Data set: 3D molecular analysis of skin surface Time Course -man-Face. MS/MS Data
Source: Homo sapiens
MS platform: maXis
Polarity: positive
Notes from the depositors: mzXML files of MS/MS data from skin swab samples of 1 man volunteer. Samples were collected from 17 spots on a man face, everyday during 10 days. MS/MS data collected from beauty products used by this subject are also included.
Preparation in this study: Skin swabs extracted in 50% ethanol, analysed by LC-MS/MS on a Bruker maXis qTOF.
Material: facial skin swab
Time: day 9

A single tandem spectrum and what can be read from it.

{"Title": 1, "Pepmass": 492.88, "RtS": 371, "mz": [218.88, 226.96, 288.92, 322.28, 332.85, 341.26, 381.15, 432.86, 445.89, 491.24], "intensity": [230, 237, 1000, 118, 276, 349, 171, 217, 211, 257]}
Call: Likely inorganic or metal-containing ion.
